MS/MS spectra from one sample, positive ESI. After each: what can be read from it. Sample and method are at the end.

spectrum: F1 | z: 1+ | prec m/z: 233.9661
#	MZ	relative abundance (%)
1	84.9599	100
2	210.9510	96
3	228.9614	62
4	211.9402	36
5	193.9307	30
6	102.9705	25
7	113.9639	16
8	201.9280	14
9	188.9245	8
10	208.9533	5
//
Reads as inorganic or metal-containing ion. Confidence 0.80. Eluted at 656 s.

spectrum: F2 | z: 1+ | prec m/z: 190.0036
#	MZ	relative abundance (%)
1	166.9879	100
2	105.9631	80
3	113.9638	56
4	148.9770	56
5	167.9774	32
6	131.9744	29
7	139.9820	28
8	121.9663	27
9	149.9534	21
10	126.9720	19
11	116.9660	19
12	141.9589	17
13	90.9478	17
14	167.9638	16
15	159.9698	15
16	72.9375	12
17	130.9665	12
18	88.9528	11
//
Reads as inorganic or metal-containing ion. Confidence 0.80. Eluted at 657 s.

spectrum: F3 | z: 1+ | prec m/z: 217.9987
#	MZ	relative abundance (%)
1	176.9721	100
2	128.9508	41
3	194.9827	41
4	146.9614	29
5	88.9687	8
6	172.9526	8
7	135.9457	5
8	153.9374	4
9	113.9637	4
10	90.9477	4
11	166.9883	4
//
Reads as inorganic or metal-containing ion. Confidence 0.80. Eluted at 654 s.

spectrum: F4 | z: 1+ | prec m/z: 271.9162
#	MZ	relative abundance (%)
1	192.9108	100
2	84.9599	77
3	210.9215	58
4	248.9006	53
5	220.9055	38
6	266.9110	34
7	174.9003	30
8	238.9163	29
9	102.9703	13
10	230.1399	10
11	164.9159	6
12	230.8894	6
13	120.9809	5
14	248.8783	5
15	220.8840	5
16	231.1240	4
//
Reads as inorganic or metal-containing ion. Confidence 0.80. Eluted at 652 s.

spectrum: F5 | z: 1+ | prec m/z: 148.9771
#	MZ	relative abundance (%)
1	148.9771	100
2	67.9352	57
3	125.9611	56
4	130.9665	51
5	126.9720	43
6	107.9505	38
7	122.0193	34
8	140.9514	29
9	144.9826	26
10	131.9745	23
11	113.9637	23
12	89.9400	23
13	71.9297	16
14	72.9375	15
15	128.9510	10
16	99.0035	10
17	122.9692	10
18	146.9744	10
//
Reads as inorganic or metal-containing ion. Confidence 0.80. Eluted at 656 s.

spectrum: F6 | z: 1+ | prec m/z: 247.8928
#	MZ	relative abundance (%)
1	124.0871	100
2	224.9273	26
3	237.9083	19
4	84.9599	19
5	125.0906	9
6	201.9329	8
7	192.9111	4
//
Reads as inorganic or metal-containing ion. Confidence 0.80. Eluted at 658 s.

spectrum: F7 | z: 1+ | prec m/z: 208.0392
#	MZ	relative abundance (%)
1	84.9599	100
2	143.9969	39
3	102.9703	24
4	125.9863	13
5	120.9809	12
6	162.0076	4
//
Probably not a sample metabolite as such: calcium adduct ion, CaC7H10N3O2+. Confidence 0.80. Eluted at 655 s.

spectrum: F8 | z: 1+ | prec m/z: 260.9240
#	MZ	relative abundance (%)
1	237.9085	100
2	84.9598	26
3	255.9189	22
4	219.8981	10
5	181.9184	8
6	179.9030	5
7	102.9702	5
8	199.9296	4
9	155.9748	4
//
Reads as inorganic or metal-containing ion. Confidence 0.80. Eluted at 655 s.

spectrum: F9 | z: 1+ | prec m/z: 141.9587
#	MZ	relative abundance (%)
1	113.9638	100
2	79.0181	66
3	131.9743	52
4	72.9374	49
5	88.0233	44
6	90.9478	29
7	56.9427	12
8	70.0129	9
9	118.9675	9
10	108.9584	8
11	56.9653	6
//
Reads as inorganic or metal-containing ion. Confidence 0.80. Eluted at 658 s.

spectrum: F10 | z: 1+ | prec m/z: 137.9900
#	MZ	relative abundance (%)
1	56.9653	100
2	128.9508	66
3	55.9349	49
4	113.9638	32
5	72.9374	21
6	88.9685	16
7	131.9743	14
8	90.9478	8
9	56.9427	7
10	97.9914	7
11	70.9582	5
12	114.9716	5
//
Reads as inorganic or metal-containing ion. Confidence 0.80. Eluted at 653 s.

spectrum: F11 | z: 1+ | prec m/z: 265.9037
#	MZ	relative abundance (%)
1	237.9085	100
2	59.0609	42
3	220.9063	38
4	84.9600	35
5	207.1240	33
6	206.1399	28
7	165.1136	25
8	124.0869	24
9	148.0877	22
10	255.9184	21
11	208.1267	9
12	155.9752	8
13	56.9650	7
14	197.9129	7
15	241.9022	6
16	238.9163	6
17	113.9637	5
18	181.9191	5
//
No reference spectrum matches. Formula: undetermined. Precursor loses CO to 237.9085. Fragments with one fitting formula: 59.0609 C2H7N2+. Eluted at 654 s.

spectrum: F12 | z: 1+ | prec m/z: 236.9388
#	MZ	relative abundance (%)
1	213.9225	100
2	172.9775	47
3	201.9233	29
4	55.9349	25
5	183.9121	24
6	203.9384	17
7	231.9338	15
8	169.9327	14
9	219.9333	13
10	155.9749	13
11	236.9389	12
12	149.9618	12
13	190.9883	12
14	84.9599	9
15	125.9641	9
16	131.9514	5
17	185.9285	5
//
Reads as inorganic or metal-containing ion. Confidence 0.80. Eluted at 655 s.

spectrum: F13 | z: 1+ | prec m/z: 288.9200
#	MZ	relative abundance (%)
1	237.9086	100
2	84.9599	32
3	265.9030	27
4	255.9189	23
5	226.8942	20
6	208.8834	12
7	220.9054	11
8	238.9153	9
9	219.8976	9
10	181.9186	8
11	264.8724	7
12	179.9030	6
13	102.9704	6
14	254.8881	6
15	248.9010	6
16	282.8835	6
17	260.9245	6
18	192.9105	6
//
Reads as inorganic or metal-containing ion. Confidence 0.80. Eluted at 653 s.

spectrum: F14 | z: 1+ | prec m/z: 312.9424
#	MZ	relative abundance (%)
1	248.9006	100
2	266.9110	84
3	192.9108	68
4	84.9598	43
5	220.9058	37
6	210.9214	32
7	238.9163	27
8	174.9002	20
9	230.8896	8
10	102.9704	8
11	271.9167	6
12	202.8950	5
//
Reads as inorganic or metal-containing ion. Confidence 0.80. Eluted at 653 s.

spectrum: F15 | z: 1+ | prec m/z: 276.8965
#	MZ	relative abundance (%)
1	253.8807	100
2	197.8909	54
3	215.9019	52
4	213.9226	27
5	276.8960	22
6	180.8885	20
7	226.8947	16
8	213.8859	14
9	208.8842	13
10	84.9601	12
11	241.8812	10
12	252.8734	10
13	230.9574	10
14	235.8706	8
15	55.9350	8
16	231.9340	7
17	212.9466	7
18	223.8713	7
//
Reads as inorganic or metal-containing ion. Confidence 0.80. Eluted at 654 s.

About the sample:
MS platform: Q Exactive
Preparation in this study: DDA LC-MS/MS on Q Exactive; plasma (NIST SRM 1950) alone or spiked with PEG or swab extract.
This injection: method: DDA, Q Exactive; material: polyethylene glycol; run type: standard
Data set: KendrickMassFilter EvaluationDataset PUBLIC
